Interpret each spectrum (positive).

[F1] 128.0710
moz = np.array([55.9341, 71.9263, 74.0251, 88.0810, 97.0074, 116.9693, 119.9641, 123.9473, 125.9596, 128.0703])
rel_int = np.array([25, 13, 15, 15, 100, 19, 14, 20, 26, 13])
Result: Best ion formula, uncertain: C6H10NO2+. The call may need more than this one scan. Some main peaks are unassigned, so the spectrum may be mixed. Retention time: 264 s.

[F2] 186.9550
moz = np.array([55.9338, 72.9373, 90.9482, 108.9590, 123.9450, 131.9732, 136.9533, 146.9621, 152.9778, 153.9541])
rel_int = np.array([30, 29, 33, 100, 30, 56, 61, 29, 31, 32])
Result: Reads as inorganic or metal-containing ion. Confidence 0.65. Retention time: 282 s.

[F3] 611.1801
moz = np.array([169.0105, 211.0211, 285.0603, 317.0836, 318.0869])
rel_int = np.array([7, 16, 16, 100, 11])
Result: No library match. No formula scored well. Retention time: 329 s.

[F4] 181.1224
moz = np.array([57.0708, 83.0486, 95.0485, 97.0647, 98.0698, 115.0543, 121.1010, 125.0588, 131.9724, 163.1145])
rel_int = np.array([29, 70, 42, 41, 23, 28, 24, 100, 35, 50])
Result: Composition C11H17O2+; not identified further. Retention time: 334 s.

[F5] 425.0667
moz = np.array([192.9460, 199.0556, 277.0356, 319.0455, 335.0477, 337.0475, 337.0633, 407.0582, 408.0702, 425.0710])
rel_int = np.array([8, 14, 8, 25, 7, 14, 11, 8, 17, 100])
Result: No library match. No formula scored well. Neutral losses: H2O to 407.0582. Retention time: 361 s.

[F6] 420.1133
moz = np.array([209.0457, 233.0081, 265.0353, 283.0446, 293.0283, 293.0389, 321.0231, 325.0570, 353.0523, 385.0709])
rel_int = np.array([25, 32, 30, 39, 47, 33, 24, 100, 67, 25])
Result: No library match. No formula scored well. Retention time: 364 s.

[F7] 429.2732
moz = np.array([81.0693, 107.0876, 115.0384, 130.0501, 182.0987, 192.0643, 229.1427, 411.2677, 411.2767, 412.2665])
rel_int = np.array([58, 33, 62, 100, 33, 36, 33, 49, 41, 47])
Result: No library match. No formula scored well. Small ions: 130.0501 C5H8NO3+, 115.0384 C5H7O3+, 81.0693 C6H9+. Retention time: 390 s.

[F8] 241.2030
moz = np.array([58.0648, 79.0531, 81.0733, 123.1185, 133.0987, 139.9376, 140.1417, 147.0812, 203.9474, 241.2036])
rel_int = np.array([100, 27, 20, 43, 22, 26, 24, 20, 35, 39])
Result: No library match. No formula scored well. Small ions: 58.0648 C3H8N+. Retention time: 409 s.

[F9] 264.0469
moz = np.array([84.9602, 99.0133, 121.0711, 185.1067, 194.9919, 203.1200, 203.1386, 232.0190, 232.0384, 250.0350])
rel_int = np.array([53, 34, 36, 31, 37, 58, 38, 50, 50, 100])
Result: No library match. No formula scored well. Retention time: 415 s.

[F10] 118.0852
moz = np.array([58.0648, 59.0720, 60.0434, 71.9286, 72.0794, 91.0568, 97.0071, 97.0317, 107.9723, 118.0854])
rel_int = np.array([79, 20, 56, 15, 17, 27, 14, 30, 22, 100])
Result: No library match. No formula scored well. Neutral losses: CH2O2 to 72.0794, C2H4O2 to 58.0648. Small ions: 58.0648 C3H8N+. Retention time: 417 s.

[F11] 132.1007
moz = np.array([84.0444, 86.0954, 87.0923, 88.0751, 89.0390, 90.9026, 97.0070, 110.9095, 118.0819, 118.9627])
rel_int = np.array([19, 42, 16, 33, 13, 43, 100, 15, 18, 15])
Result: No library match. No formula scored well. Neutral losses: CH2O2 to 86.0954. Small ions: 88.0751 C4H10NO+, 87.0923 C4H11N2+. Retention time: 422 s.

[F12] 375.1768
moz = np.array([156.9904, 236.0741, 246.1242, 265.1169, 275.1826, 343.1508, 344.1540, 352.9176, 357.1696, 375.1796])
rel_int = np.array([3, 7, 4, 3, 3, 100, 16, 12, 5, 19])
annotation = ["", "", "", "", "", "C18H24NaO5+ loss of CH4O", "", "", "", "precursor"]
Result: Best ion formula, uncertain: C19H28NaO6+. Confidence 0.83. Retention time: 424 s.

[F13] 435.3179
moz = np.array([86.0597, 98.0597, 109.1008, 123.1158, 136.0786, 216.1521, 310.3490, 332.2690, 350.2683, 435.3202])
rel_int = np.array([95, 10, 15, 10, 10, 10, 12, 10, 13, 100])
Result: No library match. No formula scored well. Small ions: 109.1008 C8H13+, 86.0597 C4H8NO+. Retention time: 426 s.

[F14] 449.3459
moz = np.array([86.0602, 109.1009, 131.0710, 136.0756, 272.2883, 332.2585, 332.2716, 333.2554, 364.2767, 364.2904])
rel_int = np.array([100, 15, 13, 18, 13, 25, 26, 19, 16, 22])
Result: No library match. No formula scored well. Small ions: 131.0710 C6H11O3+, 109.1009 C8H13+, 86.0602 C4H8NO+. Retention time: 438 s.

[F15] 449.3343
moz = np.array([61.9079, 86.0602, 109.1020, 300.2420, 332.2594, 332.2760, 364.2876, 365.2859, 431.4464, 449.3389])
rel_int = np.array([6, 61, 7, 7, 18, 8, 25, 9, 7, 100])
annotation = ["", "C4H8NO+", "C8H13+", "", "C21H34NO2+ loss of C5H11NO2", "", "C25H36N2+•", "", "", "precursor"]
Result: Best ion formula, uncertain: C26H45N2O4+. This scan alone may not settle the call. Confidence 0.79. Retention time: 441 s.

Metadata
Organism or sample type: Dictyotales
Instrument: UHPLC-ESI-MS qTof
Study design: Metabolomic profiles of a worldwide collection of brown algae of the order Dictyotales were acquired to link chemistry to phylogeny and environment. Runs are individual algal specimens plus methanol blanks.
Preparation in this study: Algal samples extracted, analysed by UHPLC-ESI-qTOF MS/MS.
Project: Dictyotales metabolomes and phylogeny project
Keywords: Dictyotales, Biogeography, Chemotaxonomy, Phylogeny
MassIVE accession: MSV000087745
